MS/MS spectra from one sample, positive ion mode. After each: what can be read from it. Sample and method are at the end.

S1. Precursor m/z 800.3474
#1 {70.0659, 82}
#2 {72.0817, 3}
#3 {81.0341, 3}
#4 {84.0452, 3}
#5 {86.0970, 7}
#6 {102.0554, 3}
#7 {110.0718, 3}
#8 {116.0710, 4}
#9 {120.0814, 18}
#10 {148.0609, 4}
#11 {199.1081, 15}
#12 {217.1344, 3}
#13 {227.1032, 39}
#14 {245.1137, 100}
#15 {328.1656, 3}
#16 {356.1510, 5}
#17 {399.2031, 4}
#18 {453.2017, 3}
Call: Fragments with one fitting formula: 120.0814 C8H10N+, 86.0970 C5H12N+, 70.0659 C4H8N+. Commonly read as 120.0814 (phenylalanine immonium), 70.0659 (proline immonium), though other structures fit. Eluted at 8.0 min.

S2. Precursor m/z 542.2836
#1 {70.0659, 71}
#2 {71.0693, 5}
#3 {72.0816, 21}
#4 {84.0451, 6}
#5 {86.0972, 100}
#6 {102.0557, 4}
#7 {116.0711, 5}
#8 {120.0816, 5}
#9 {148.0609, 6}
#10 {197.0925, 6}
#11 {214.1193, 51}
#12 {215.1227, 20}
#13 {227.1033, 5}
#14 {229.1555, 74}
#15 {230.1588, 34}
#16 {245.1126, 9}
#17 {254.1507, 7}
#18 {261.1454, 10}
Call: Fragments with one fitting formula: 116.0711 C5H10NO2+, 86.0972 C5H12N+, 84.0451 C4H6NO+, 72.0816 C4H10N+, 70.0659 C4H8N+. Commonly read as 86.0972 (leucine or isoleucine immonium), 70.0659 (proline immonium), though other structures fit. Eluted at 8.0 min.

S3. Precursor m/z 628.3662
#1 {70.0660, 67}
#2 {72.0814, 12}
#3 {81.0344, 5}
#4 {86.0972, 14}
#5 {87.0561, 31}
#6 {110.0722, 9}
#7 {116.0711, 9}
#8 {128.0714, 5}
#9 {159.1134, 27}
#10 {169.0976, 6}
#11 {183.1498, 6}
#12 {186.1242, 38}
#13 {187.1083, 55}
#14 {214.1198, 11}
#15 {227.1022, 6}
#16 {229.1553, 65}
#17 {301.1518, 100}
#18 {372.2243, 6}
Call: Fragments with one fitting formula: 169.0976 C8H13N2O2+, 159.1134 C7H15N2O2+, 128.0714 C6H10NO2+, 116.0711 C5H10NO2+, 87.0561 C3H7N2O+, 86.0972 C5H12N+, 81.0344 C5H5O+, 72.0814 C4H10N+, 70.0660 C4H8N+. Commonly read as 70.0660 (proline immonium), though other structures fit. Eluted at 8.0 min.

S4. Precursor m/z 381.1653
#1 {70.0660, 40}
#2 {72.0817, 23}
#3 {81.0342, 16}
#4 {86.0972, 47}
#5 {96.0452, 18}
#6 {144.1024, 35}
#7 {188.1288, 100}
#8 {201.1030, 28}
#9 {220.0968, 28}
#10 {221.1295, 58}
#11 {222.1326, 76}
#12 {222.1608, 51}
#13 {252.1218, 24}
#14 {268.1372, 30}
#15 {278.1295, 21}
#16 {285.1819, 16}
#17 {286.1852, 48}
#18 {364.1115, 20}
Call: Neutral losses: C6H12O6 to 201.1030. Fragments with one fitting formula: 144.1024 C7H14NO2+, 96.0452 C5H6NO+, 86.0972 C5H12N+, 81.0342 C5H5O+, 72.0817 C4H10N+, 70.0660 C4H8N+. Commonly read as 86.0972 (leucine or isoleucine immonium), 70.0660 (proline immonium), though other structures fit. Eluted at 8.0 min.

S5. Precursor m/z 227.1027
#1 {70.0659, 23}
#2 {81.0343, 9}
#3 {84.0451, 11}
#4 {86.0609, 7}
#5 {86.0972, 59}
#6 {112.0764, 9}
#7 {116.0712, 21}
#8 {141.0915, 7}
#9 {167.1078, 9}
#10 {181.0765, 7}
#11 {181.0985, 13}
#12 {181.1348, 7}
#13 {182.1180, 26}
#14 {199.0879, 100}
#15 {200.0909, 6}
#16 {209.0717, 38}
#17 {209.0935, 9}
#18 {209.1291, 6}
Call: Best ion formula, uncertain: C10H15N2O4+. May be an in-source fragment. Eluted at 8.0 min.

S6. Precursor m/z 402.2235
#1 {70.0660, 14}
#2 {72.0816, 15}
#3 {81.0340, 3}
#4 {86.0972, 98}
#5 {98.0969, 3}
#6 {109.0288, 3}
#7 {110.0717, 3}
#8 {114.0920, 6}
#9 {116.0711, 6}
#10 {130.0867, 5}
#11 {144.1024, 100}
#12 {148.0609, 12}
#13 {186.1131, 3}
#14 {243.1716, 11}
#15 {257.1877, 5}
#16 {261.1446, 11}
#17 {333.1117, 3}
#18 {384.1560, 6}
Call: Ion C18H32N3O7+, likely [M+H]+ of C18H31N3O7; structure open. Estimated probability 0.79. Eluted at 8.0 min.
Peak assignments: 257.1877 C13H25N2O3+; 243.1716 C12H23N2O3+; 148.0609 C5H10NO4+; 144.1024 C7H14NO2+; 130.0867 C6H12NO2+; 116.0711 C5H10NO2+; 114.0920 C6H12NO+; 86.0972 C5H12N+; 72.0816 C4H10N+; 70.0660 C4H8N+

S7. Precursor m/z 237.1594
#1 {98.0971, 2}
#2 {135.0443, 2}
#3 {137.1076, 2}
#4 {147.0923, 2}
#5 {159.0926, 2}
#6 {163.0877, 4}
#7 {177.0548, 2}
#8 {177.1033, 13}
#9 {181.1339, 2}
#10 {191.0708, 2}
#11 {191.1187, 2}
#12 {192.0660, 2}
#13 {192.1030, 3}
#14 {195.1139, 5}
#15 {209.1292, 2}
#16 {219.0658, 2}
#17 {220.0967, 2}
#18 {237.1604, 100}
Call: Best ion formula, uncertain: C13H21N2O2+. Estimated probability 0.84. Eluted at 8.0 min.
Peak assignments: 237.1604 precursor; 209.1292 C11H17N2O2+ (loss of C2H4); 195.1139 C10H15N2O2+ (loss of C3H6); 192.1030 C11H14NO2+ (loss of C2H7N); 191.1187 C11H15N2O+ (loss of C2H6O); 181.1339 C10H17N2O+ (loss of C3H4O); 177.1033 C10H13N2O+ (loss of C3H8O); 163.0877 C9H11N2O+ (loss of C4H10O); 159.0926 C10H11N2+ (loss of C3H10O2); 147.0923 C9H11N2+ (loss of C4H10O2); 137.1076 C8H13N2+; 135.0443 C8H7O2+; 98.0971 C6H12N+

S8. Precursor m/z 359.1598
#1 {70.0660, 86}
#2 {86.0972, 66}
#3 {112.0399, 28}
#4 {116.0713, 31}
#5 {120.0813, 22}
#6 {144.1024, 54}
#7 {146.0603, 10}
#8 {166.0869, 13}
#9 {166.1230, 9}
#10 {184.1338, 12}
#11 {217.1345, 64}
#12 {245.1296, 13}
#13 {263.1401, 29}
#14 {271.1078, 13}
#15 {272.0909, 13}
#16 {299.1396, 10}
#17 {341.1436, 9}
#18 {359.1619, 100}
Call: Neutral losses: C2H4O2 to 299.1396. Tentative formulas, best first: C19H23N2O5+, score 0.88. The first would be C19H22N2O5 as [M+H]+. Under C19H23N2O5+: fragments: 299.1396 C17H19N2O3+, 263.1401 C14H19N2O3+, 245.1296 C14H17N2O2+, 217.1345 C13H17N2O+, 184.1338 C10H18NO2+, 166.1230 C10H16NO+, 166.0869 C9H12NO2+, 146.0603 C9H8NO+, 144.1024 C7H14NO2+, 120.0813 C8H10N+, 116.0713 C5H10NO2+, 112.0399 C5H6NO2+, 86.0972 C5H12N+, 70.0660 C4H8N+. Eluted at 8.0 min.

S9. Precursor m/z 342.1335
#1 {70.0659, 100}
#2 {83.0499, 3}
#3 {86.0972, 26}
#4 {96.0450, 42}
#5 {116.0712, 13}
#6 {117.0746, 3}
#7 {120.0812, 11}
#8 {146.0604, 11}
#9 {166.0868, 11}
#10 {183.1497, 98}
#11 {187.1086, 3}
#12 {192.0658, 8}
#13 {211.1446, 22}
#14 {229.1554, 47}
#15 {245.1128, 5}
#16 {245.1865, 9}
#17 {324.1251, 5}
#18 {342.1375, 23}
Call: Fragments with one fitting formula: 120.0812 C8H10N+, 116.0712 C5H10NO2+, 96.0450 C5H6NO+, 86.0972 C5H12N+, 70.0659 C4H8N+. Commonly read as 86.0972 (leucine or isoleucine immonium), 70.0659 (proline immonium), though other structures fit. Eluted at 8.0 min.

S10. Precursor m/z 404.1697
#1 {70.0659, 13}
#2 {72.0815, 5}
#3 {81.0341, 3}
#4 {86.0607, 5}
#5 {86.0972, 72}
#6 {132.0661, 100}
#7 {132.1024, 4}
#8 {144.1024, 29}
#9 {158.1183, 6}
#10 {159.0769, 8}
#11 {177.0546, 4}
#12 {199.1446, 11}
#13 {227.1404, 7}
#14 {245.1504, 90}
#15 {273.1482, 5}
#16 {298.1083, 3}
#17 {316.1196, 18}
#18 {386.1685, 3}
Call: Fragments with one fitting formula: 159.0769 C6H11N2O3+, 158.1183 C8H16NO2+, 144.1024 C7H14NO2+, 132.0661 C5H10NO3+, 86.0972 C5H12N+, 72.0815 C4H10N+, 70.0659 C4H8N+. Commonly read as 86.0972 (leucine or isoleucine immonium), though other structures fit. Eluted at 8.0 min.

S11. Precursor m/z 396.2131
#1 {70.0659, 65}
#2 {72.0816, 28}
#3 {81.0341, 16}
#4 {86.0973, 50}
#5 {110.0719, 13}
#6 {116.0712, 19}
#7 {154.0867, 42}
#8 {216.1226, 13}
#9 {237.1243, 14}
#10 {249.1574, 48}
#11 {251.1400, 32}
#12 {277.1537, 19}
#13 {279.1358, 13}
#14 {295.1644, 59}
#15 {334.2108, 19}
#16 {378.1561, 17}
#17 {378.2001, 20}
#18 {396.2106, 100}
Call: Fragments with one fitting formula: 154.0867 C8H12NO2+, 116.0712 C5H10NO2+, 110.0719 C5H8N3+, 86.0973 C5H12N+, 81.0341 C5H5O+, 72.0816 C4H10N+, 70.0659 C4H8N+. Commonly read as 110.0719 (histidine immonium), 86.0973 (leucine or isoleucine immonium), 70.0659 (proline immonium), though other structures fit. Eluted at 8.0 min.

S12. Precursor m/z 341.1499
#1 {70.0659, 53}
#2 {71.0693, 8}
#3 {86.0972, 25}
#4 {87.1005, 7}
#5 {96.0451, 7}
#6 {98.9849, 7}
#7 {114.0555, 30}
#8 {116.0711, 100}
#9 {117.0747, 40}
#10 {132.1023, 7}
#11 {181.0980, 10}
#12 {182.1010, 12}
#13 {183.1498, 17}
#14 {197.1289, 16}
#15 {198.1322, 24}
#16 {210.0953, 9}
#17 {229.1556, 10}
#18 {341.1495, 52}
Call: Fragments with one fitting formula: 132.1023 C6H14NO2+, 116.0711 C5H10NO2+, 114.0555 C5H8NO2+, 96.0451 C5H6NO+, 86.0972 C5H12N+, 70.0659 C4H8N+. Commonly read as 86.0972 (leucine or isoleucine immonium), 70.0659 (proline immonium), though other structures fit. Eluted at 8.0 min.

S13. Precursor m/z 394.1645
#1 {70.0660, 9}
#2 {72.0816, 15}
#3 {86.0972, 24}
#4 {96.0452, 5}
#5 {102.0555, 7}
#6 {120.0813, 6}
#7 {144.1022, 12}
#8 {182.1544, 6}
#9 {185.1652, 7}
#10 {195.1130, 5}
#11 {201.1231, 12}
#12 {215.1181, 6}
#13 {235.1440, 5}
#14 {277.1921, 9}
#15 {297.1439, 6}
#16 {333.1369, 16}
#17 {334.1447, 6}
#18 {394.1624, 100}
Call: Neutral losses: C2H4O2 to 334.1447. Fragments with one fitting formula: 144.1022 C7H14NO2+, 120.0813 C8H10N+, 102.0555 C4H8NO2+, 96.0452 C5H6NO+, 86.0972 C5H12N+, 72.0816 C4H10N+, 70.0660 C4H8N+. Commonly read as 120.0813 (phenylalanine immonium), 86.0972 (leucine or isoleucine immonium), 70.0660 (proline immonium), though other structures fit. Eluted at 8.0 min.

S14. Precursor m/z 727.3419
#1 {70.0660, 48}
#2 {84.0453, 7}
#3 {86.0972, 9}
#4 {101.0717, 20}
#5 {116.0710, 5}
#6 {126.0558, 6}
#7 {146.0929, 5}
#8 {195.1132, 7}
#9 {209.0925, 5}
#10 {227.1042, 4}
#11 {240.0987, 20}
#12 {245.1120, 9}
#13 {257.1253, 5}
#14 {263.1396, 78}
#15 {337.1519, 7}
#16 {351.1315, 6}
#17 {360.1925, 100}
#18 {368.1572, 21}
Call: Fragments with one fitting formula: 126.0558 C6H8NO2+, 116.0710 C5H10NO2+, 101.0717 C4H9N2O+, 86.0972 C5H12N+, 84.0453 C4H6NO+, 70.0660 C4H8N+. Commonly read as 70.0660 (proline immonium), though other structures fit. Eluted at 8.0 min.

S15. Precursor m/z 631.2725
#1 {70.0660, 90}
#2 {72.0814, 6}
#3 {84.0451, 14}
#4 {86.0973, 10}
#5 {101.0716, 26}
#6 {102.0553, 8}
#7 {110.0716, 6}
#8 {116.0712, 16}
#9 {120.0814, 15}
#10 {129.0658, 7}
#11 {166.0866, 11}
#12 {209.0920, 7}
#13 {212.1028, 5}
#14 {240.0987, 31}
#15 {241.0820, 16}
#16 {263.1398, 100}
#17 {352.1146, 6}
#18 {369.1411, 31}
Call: Fragments with one fitting formula: 120.0814 C8H10N+, 116.0712 C5H10NO2+, 110.0716 C5H8N3+, 102.0553 C4H8NO2+, 101.0716 C4H9N2O+, 86.0973 C5H12N+, 84.0451 C4H6NO+, 72.0814 C4H10N+, 70.0660 C4H8N+. Commonly read as 70.0660 (proline immonium), though other structures fit. Eluted at 8.0 min.

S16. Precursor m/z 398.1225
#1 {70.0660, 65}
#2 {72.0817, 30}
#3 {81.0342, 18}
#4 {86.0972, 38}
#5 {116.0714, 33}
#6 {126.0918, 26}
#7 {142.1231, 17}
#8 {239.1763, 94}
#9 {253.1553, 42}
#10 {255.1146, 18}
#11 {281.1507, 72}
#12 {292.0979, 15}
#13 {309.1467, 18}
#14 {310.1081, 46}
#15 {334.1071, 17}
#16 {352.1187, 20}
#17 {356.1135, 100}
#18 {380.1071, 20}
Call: Best ion formula, uncertain: C21H20NO7+. Estimated probability 0.72. Eluted at 8.0 min.
Peak assignments: 356.1135 C19H18NO6+ (loss of C2H2O); 352.1187 C20H18NO5+ (loss of CH2O2); 334.1071 C17H18O7+•; 310.1081 C18H16NO4+ (loss of C3H4O3); 292.0979 C18H14NO3+; 126.0918 C7H12NO+; 116.0714 C5H10NO2+; 86.0972 C5H12N+; 81.0342 C5H5O+; 72.0817 C4H10N+; 70.0660 C4H8N+

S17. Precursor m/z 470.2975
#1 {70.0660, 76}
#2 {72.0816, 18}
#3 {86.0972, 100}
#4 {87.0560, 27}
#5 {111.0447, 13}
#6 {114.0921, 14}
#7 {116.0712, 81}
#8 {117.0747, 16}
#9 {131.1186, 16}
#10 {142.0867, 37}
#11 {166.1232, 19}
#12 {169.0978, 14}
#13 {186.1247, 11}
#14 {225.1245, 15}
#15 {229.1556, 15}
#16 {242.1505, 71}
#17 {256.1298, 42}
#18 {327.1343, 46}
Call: Best ion formula, uncertain: C22H40N5O6+. Another ion of the same compound would help confirm this. Estimated probability 0.89. Eluted at 8.0 min.
Peak assignments: 256.1298 C11H18N3O4+; 242.1505 C11H20N3O3+; 229.1556 C11H21N2O3+; 225.1245 C11H17N2O3+; 186.1247 C8H16N3O2+; 169.0978 C8H13N2O2+; 166.1232 C10H16NO+; 142.0867 C7H12NO2+; 131.1186 C6H15N2O+; 116.0712 C5H10NO2+; 114.0921 C6H12NO+; 111.0447 C6H7O2+; 87.0560 C3H7N2O+; 86.0972 C5H12N+; 72.0816 C4H10N+; 70.0660 C4H8N+

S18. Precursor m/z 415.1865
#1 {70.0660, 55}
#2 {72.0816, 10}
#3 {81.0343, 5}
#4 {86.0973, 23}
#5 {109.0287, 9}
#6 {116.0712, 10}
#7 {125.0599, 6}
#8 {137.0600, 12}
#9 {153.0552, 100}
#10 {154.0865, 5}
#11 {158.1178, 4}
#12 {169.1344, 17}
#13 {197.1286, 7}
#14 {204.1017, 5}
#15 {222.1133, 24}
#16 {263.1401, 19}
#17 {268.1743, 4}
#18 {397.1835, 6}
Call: Ion C22H27N2O6+, likely [M+H]+ of C22H26N2O6; structure open. Estimated probability 0.82. Eluted at 8.0 min.
Peak assignments: 263.1401 C14H19N2O3+; 222.1133 C12H16NO3+; 197.1286 C10H17N2O2+; 169.1344 C9H17N2O+; 158.1178 C8H16NO2+; 154.0865 C8H12NO2+; 153.0552 C8H9O3+; 137.0600 C8H9O2+; 125.0599 C7H9O2+; 116.0712 C5H10NO2+; 109.0287 C6H5O2+; 86.0973 C5H12N+; 81.0343 C5H5O+; 72.0816 C4H10N+; 70.0660 C4H8N+

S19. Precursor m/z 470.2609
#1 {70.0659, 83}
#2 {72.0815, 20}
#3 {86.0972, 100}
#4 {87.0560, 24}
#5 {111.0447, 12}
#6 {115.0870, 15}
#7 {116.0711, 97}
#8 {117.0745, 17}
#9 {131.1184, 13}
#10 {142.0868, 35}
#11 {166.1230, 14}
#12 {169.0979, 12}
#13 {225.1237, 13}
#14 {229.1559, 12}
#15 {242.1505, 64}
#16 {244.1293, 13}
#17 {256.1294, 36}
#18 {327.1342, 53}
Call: Best ion formula, uncertain: C20H40NO11+. This spectrum alone may not be enough to confirm it. Estimated probability 0.51. Eluted at 8.0 min.
Peak assignments: 166.1230 C10H16NO+; 111.0447 C6H7O2+

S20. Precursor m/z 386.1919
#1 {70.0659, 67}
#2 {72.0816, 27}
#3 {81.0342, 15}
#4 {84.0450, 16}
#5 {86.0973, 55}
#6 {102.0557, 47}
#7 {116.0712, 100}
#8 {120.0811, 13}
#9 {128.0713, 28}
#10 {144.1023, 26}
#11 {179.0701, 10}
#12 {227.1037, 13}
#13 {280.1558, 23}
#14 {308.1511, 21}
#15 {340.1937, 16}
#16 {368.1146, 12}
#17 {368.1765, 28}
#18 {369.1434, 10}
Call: Best ion formula, uncertain: C17H28N3O7+. Estimated probability 0.83. Eluted at 8.0 min.
Peak assignments: 308.1511 C16H22NO5+ (loss of CH6N2O2); 280.1558 C15H22NO4+; 227.1037 C10H15N2O4+; 179.0701 C8H9N3O2+•; 144.1023 C7H14NO2+; 128.0713 C6H10NO2+; 120.0811 C8H10N+; 116.0712 C5H10NO2+; 102.0557 C4H8NO2+; 86.0973 C5H12N+; 84.0450 C4H6NO+; 81.0342 C5H5O+; 72.0816 C4H10N+; 70.0659 C4H8N+

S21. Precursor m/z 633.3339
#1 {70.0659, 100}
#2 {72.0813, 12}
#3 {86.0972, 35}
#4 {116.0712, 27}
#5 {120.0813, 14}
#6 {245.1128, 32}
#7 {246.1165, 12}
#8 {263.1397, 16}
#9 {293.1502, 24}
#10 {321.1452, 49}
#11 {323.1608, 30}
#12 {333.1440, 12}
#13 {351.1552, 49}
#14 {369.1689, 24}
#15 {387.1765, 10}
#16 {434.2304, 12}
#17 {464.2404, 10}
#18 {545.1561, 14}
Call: Fragments with one fitting formula: 120.0813 C8H10N+, 116.0712 C5H10NO2+, 86.0972 C5H12N+, 72.0813 C4H10N+, 70.0659 C4H8N+. Commonly read as 86.0972 (leucine or isoleucine immonium), 70.0659 (proline immonium), though other structures fit. Eluted at 8.0 min.

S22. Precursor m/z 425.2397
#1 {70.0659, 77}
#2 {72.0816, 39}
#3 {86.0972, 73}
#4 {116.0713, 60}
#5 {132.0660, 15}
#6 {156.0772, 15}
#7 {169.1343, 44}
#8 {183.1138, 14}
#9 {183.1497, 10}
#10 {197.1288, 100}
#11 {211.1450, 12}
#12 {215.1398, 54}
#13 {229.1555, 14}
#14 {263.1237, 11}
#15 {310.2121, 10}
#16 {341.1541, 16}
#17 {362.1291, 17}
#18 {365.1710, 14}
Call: Ion C20H33N4O6+, likely [M+H]+ of C20H32N4O6; structure open. Estimated probability 0.72. Eluted at 8.0 min.
Peak assignments: 365.1710 C18H25N2O6+ (loss of C2H8N2); 229.1555 C11H21N2O3+; 215.1398 C10H19N2O3+; 211.1450 C11H19N2O2+; 197.1288 C10H17N2O2+; 183.1497 C10H19N2O+; 183.1138 C9H15N2O2+; 169.1343 C9H17N2O+; 156.0772 C6H10N3O2+; 132.0660 C5H10NO3+; 116.0713 C5H10NO2+; 86.0972 C5H12N+; 72.0816 C4H10N+; 70.0659 C4H8N+

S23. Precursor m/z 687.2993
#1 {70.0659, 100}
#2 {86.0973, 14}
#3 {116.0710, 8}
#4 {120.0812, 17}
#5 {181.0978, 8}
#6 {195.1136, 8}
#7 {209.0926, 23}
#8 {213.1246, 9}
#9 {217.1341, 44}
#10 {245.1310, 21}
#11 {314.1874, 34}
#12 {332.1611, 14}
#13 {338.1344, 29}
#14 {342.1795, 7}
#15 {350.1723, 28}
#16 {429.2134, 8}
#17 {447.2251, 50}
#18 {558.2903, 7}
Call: Fragments with one fitting formula: 120.0812 C8H10N+, 116.0710 C5H10NO2+, 86.0973 C5H12N+, 70.0659 C4H8N+. Commonly read as 120.0812 (phenylalanine immonium), 70.0659 (proline immonium), though other structures fit. Eluted at 8.0 min.

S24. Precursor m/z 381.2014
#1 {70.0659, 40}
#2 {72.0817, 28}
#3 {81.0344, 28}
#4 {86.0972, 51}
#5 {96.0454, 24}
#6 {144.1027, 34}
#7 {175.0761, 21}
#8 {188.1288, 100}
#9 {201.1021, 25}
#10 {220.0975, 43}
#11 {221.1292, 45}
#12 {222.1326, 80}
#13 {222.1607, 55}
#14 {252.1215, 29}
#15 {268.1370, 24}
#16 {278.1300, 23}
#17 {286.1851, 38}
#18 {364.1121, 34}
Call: Fragments with one fitting formula: 144.1027 C7H14NO2+, 96.0454 C5H6NO+, 86.0972 C5H12N+, 81.0344 C5H5O+, 72.0817 C4H10N+, 70.0659 C4H8N+. Commonly read as 86.0972 (leucine or isoleucine immonium), 70.0659 (proline immonium), though other structures fit. Eluted at 8.0 min.

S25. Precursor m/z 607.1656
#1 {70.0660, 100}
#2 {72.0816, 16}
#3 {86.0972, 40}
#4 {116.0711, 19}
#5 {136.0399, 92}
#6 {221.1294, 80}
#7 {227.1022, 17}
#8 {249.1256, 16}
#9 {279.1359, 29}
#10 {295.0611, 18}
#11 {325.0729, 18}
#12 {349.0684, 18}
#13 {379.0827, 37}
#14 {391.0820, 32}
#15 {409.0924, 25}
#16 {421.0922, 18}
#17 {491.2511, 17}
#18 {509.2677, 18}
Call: Fragments with one fitting formula: 116.0711 C5H10NO2+, 86.0972 C5H12N+, 72.0816 C4H10N+, 70.0660 C4H8N+. Commonly read as 86.0972 (leucine or isoleucine immonium), 70.0660 (proline immonium), though other structures fit. Eluted at 8.0 min.

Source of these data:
Source given for the study: cereal vinegar sediment (food)
MS platform: Q Exactive HF-X
Sample: method: positive mode, HSS T3, Q Exactive HF-X; material: cereal vinegar sediment; extract: 80% methanol
Dataset: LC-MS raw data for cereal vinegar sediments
